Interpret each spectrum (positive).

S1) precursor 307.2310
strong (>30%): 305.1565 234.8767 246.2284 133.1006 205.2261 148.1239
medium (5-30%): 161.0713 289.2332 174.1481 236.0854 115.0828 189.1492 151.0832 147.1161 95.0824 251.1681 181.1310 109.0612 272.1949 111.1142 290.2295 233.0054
Losses from the precursor: H2O + NH3 to 272.1949, C4H8 to 251.1681. RT = 5.0 min

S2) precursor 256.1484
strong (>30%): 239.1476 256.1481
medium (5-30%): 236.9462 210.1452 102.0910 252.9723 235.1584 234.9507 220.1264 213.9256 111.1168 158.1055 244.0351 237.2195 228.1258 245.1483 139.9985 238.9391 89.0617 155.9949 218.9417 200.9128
Losses from the precursor: 2 H2O to 220.1264. Fragments with one fitting formula: 111.1168 C8H15+. RT = 2.5 min

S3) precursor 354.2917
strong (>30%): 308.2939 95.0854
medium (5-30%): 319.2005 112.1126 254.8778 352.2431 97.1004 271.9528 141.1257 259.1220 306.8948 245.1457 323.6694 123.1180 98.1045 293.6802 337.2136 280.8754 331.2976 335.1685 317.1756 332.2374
Fragments with one fitting formula: 123.1180 C9H15+, 112.1126 C7H14N+, 97.1004 C7H13+. RT = 6.2 min

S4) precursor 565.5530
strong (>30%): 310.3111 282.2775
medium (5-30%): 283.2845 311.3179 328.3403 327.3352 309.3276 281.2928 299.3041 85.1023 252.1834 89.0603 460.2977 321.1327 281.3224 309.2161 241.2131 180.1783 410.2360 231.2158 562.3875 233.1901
Fragments with one fitting formula: 89.0603 C4H9O2+, 85.1023 C6H13+. RT = 8.6 min

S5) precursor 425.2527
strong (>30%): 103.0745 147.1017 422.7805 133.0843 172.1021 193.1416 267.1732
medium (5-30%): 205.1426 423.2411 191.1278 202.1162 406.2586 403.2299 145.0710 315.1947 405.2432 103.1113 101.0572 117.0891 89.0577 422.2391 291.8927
Losses from the precursor: HF to 405.2432. Fragments with one fitting formula: 103.1113 C6H15O+. RT = 5.1 min

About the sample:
Source: Homo sapiens
Instrument: maXis
Preparation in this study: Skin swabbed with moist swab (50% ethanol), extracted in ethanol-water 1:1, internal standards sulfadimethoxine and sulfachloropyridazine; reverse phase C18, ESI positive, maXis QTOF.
Run details: clinical group: healthy; material: facial skin swab; extract: ethanol-water 1:1; method: C18 reverse phase, ESI positive, maXis
Project: Shiseido skin samples
Tags: skin, beauty products
